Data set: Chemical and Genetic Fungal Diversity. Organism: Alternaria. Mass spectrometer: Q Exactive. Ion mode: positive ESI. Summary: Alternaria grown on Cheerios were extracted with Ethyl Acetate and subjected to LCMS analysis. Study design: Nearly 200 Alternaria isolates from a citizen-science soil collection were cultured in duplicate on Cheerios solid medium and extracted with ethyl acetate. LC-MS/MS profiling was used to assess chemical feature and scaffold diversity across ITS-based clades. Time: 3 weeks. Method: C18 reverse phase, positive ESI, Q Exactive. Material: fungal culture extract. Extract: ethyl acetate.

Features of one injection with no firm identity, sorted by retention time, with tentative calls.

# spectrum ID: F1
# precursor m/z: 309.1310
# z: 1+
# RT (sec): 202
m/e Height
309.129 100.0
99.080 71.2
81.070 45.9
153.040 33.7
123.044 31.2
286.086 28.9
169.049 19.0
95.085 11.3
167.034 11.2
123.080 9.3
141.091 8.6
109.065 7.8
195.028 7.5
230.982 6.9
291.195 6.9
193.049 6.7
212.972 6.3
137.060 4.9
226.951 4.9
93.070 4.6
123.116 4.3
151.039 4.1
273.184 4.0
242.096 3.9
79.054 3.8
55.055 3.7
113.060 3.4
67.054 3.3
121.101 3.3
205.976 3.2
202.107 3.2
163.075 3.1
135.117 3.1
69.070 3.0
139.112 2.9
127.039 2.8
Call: Ion formula probably C14H22NaO6+. This scan alone may not settle the call.
Peaks:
- m/z 55.055 C4H7+
- m/z 67.054 C5H7+
- m/z 69.070 C5H9+
- m/z 79.054 C6H7+
- m/z 81.070 C6H9+
- m/z 93.070 C7H9+
- m/z 95.085 C7H11+
- m/z 99.080 C6H11O+
- m/z 109.065 C7H9O+
- m/z 113.060 C6H9O2+
- m/z 123.044 C7H7O2+
- m/z 123.080 C8H11O+
- m/z 123.116 C9H15+
- m/z 135.117 C10H15+
- m/z 137.060 C8H9O2+
- m/z 139.112 C9H15O+
- m/z 141.091 C8H13O2+
- m/z 151.039 C8H7O3+
- m/z 163.075 C10H11O2+
- m/z 167.034 C8H7O4+
- m/z 169.049 C8H9O4+
- m/z 309.129 precursor

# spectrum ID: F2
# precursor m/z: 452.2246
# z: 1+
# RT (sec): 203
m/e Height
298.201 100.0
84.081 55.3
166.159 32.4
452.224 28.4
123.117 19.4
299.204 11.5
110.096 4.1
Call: Tentatively COC(=O)CCC(=O)OCCN1C(C)(C)CC(OC(=O)CCC(=O)OC)CC1(C)C (C21H35NO8, [M+Na]+).
Candidates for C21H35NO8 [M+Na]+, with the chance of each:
- 0.52 COC(=O)CCC(=O)OCCN1C(C)(C)CC(OC(=O)CCC(=O)OC)CC1(C)C
- 0.48 other
Peaks:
- m/z 84.081 C5H10N+
- m/z 110.096 C7H12N+
- m/z 123.117 C9H15+
- m/z 166.159 C11H20N+
- m/z 298.201 C16H28NO4+
- m/z 452.224 precursor

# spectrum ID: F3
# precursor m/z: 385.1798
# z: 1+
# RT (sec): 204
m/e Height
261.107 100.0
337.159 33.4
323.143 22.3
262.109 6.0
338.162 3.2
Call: Ion formula probably C13H26N6NaO6+.
Candidates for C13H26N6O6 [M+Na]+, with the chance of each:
- 0.32 COCN(COC)c1nc(N(CO)CO)nc(N(COC)COC)n1
- 0.12 COCN(CO)c1nc(N(CO)COC)nc(N(COC)COC)n1
- 0.56 other
Peaks:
- m/z 261.107 C8H15N5O5+•
- m/z 323.143 C11H20N6NaO4+ loss of C2H6O2
- m/z 337.159 C12H22N6NaO4+ loss of CH4O2

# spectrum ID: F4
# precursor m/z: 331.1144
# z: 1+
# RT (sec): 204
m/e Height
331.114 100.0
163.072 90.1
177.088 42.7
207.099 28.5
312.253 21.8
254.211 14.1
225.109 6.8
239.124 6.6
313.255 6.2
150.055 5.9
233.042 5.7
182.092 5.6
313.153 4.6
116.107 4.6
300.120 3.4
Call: Likely formula C16H20O6 ([M+Na]+, ion C16H20NaO6+).
Candidates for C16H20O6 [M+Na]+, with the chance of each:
- 0.18 11-Hydroxycurvularin, CC1CCCC(O)CC(=O)c2c(O)cc(O)cc2CC(=O)O1
- 0.03 Curvulone C, CC1CCCC(CC(=O)c2c(O)cc(O)cc2CC(=O)O)O1
- 0.79 other
Peaks:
- m/z 163.072 C8H12NaO2+
- m/z 177.088 C9H14NaO2+
- m/z 207.099 C10H16NaO3+
- m/z 233.042 C10H10NaO5+ loss of C6H10O
- m/z 331.114 precursor

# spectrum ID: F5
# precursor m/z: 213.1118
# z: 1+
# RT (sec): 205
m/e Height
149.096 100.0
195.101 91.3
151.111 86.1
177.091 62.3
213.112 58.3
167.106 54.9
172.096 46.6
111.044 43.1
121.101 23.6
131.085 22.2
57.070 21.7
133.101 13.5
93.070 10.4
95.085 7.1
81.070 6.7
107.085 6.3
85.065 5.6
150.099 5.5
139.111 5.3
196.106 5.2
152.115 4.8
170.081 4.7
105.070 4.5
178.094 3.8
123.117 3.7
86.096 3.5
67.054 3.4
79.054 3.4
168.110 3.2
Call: Likely formula C11H16O4 ([M+H]+, ion C11H17O4+). This scan alone may not settle the call.
Peaks:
- m/z 57.070 C4H9+
- m/z 81.070 C6H9+
- m/z 85.065 C5H9O+
- m/z 93.070 C7H9+
- m/z 95.085 C7H11+
- m/z 105.070 C8H9+
- m/z 107.085 C8H11+
- m/z 111.044 C6H7O2+
- m/z 131.085 C10H11+ loss of CH6O4
- m/z 133.101 C10H13+ loss of CH4O4
- m/z 139.111 C9H15O+ loss of C2H2O3
- m/z 149.096 C10H13O+ loss of CH2O2 + H2O
- m/z 151.111 C10H15O+ loss of CH2O3
- m/z 167.106 C10H15O2+ loss of CH2O2
- m/z 177.091 C11H13O2+ loss of 2 H2O
- m/z 195.101 C11H15O3+ loss of H2O
- m/z 213.112 precursor

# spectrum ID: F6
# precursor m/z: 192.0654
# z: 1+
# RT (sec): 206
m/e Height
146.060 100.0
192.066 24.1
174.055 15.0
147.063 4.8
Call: [M+H]+ of C10H9NO3, probably (2-oxo-2,3-dihydro-1H-indol-3-yl)acetic acid, O=C(O)CC1C(O)=Nc2ccccc21. Class: Indoles and derivatives.
Candidates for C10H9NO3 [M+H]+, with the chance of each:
- 0.78 (2-oxo-2,3-dihydro-1H-indol-3-yl)acetic acid, O=C(O)CC1C(O)=Nc2ccccc21
- 0.03 4-hydroxy-1,2-dihydroquinoline-2-carboxylic acid, O=C(O)C1C=C(O)c2ccccc2N1
- 0.19 other
Peaks:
- m/z 146.060 C9H8NO+ loss of CH2O2
- m/z 174.055 C10H8NO2+ loss of H2O
- m/z 192.066 precursor

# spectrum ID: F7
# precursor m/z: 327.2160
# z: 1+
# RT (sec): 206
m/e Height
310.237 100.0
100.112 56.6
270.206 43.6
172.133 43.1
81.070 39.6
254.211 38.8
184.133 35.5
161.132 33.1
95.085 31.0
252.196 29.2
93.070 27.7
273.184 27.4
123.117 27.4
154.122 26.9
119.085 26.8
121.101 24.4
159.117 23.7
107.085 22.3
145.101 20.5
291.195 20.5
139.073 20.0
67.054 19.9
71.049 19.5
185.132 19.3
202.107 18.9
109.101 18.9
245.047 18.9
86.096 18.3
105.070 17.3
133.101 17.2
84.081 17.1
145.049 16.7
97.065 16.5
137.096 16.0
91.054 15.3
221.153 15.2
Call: Losses from the precursor: 2 H2O to 291.195, 3 H2O to 273.184. Small ions: 161.132 C12H17+, 154.122 C9H16NO+, 145.049 C6H9O4+, 137.096 C9H13O+, 133.101 C10H13+, 123.117 C9H15+, 119.085 C9H11+, 109.101 C8H13+, 107.085 C8H11+, 105.070 C8H9+, 100.112 C6H14N+, 97.065 C6H9O+, 95.085 C7H11+, 93.070 C7H9+, 91.054 C7H7+, 86.096 C5H12N+, 84.081 C5H10N+, 81.070 C6H9+, 71.049 C4H7O+, 67.054 C5H7+.

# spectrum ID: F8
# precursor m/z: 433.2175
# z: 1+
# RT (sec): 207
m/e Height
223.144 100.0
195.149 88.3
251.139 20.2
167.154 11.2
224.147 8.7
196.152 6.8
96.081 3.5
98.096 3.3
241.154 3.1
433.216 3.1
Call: Small ions: 167.154 C10H19N2+. Formula candidates: C20H37N2O4S2+ (89% of fragment height).

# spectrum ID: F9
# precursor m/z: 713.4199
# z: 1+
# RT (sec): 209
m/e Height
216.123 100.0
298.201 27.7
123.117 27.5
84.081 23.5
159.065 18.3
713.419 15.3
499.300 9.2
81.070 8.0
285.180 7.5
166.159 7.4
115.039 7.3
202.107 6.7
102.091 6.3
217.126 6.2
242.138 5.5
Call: Ion formula probably C36H61N2O12+.
Peaks:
- m/z 81.070 C6H9+
- m/z 84.081 C5H10N+
- m/z 102.091 C5H12NO+
- m/z 115.039 C5H7O3+
- m/z 123.117 C9H15+
- m/z 159.065 C7H11O4+
- m/z 166.159 C11H20N+
- m/z 202.107 C9H16NO4+
- m/z 216.123 C10H18NO4+
- m/z 242.138 C12H20NO4+
- m/z 285.180 C14H25N2O4+
- m/z 298.201 C16H28NO4+
- m/z 499.300 C25H43N2O8+
- m/z 713.419 precursor

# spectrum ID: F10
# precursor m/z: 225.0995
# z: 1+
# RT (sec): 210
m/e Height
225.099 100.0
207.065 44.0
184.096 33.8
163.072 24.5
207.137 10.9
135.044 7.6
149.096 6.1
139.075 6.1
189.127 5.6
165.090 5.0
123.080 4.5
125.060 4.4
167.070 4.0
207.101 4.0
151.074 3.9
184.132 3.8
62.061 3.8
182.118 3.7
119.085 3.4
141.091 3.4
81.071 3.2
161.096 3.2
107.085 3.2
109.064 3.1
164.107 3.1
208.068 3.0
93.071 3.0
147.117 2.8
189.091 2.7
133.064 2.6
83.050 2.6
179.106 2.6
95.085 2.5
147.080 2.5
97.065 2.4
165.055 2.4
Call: Ion formula probably C12H14N2NaO+. Another ion of the same compound would help confirm this.
Peaks:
- m/z 81.071 C6H9+
- m/z 83.050 C5H7O+
- m/z 93.071 C7H9+
- m/z 95.085 C7H11+
- m/z 97.065 C6H9O+
- m/z 107.085 C8H11+
- m/z 109.064 C7H9O+
- m/z 119.085 C9H11+
- m/z 123.080 C8H11O+
- m/z 133.064 C9H9O+ loss of C3H5N2Na
- m/z 147.080 C10H11O+ loss of C2H3N2Na
- m/z 149.096 C10H13O+ loss of C2HN2Na
- m/z 161.096 C11H13O+ loss of CHN2Na
- m/z 184.096 C10H13N2Na+•
- m/z 225.099 precursor

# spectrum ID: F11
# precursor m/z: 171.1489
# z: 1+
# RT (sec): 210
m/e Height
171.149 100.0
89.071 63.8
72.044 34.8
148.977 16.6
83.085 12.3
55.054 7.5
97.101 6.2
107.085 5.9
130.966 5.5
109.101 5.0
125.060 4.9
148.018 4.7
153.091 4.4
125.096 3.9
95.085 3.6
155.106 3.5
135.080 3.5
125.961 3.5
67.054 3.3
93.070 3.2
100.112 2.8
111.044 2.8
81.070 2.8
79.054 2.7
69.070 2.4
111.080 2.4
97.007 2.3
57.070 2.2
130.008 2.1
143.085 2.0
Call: Tentatively 3-Cyclohexyl-1,1-dimethylurea, CN(C)C(=O)NC1CCCCC1 (C9H18N2O, [M+H]+).
Candidates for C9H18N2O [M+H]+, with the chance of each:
- 0.52 3-Cyclohexyl-1,1-dimethylurea, CN(C)C(=O)NC1CCCCC1
- 0.48 other
Peaks:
- m/z 55.054 C4H7+
- m/z 67.054 C5H7+
- m/z 72.044 C3H6NO+ loss of C6H13N
- m/z 79.054 C6H7+ loss of C3H12N2O
- m/z 81.070 C6H9+ loss of C3H10N2O
- m/z 83.085 C6H11+ loss of C3H8N2O
- m/z 89.071 C3H9N2O+ loss of C6H10
- m/z 93.070 C7H9+ loss of C2H10N2O
- m/z 95.085 C7H11+ loss of C2H8N2O
- m/z 97.101 C7H13+ loss of C2H6N2O
- m/z 100.112 C6H14N+ loss of C3H5NO
- m/z 107.085 C8H11+ loss of CH8N2O
- m/z 109.101 C8H13+ loss of CH6N2O
- m/z 125.096 C8H13O+ loss of CH6N2
- m/z 171.149 precursor

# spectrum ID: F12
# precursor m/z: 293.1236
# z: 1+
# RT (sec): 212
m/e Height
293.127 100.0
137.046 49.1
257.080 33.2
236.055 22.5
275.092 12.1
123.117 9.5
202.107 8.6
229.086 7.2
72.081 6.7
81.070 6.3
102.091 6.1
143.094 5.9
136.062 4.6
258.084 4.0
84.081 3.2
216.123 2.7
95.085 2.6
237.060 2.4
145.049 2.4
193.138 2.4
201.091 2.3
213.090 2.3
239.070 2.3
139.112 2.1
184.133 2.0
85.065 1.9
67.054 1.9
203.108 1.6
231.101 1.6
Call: Small ions: 137.046 C5H5N4O+, 136.062 C5H6N5+, 102.091 C5H12NO+, 95.085 C7H11+, 84.081 C5H10N+, 81.070 C6H9+, 72.081 C4H10N+.

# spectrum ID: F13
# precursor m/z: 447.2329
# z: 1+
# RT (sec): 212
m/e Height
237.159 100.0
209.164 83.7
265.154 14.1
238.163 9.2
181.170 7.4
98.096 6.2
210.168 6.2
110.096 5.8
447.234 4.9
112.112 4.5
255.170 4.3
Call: Formula candidates: C20H35N2O9+ (84% of fragment height). If C20H35N2O9+: fragment formulas: 265.154 C14H21N2O3+, 255.170 C13H23N2O3+, 237.159 C13H21N2O2+, 209.164 C12H21N2O+, 181.170 C11H21N2+, 112.112 C7H14N+, 110.096 C7H12N+, 98.096 C6H12N+.

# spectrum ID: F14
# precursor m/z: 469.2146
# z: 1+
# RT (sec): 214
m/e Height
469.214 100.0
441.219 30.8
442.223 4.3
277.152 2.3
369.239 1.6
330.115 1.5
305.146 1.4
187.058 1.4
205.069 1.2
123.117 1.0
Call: Ion formula probably C20H34N2NaO9+.
Peaks:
- m/z 187.058 C6H12NaO5+
- m/z 277.152 C13H22N2NaO3+
- m/z 305.146 C14H22N2NaO4+
- m/z 330.115 C12H21NNaO8+
- m/z 441.219 C19H34N2NaO8+ loss of CO
- m/z 469.214 precursor

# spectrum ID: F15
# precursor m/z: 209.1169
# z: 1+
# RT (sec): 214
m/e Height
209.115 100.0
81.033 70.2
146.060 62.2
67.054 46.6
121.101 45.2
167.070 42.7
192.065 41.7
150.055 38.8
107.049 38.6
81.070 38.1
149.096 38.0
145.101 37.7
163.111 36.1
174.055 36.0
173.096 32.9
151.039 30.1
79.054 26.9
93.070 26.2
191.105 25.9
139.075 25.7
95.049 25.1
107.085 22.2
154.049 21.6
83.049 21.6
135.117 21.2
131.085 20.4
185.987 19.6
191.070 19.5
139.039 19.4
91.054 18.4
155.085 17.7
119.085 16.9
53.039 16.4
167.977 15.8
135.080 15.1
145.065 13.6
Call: Losses from the precursor: C3H6 to 167.070, CH2O2 to 163.111, C2H4O2 to 149.096, CH2O2 + H2O to 145.101. Small ions: 163.111 C11H15O+, 149.096 C10H13O+, 145.101 C11H13+, 139.039 C7H7O3+, 135.117 C10H15+, 135.080 C9H11O+, 131.085 C10H11+, 119.085 C9H11+, 107.085 C8H11+, 107.049 C7H7O+, 95.049 C6H7O+, 93.070 C7H9+, 91.054 C7H7+, 83.049 C5H7O+, 81.070 C6H9+, 81.033 C5H5O+, 79.054 C6H7+, 67.054 C5H7+, 53.039 C4H5+.

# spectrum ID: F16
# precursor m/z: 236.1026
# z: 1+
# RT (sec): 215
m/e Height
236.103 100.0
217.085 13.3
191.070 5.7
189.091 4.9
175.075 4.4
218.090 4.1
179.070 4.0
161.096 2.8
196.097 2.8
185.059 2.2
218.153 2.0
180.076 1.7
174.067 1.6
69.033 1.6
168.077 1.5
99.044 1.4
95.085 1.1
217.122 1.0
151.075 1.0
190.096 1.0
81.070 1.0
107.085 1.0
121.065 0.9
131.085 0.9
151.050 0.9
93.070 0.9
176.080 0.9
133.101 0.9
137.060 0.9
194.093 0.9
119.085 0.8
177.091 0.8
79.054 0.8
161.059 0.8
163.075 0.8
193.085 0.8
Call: Small ions: 168.077 C7H10N3O2+, 151.075 C9H11O2+, 137.060 C8H9O2+, 131.085 C10H11+, 121.065 C8H9O+, 119.085 C9H11+, 107.085 C8H11+, 99.044 C5H7O2+, 95.085 C7H11+, 93.070 C7H9+, 81.070 C6H9+, 79.054 C6H7+, 69.033 C4H5O+.
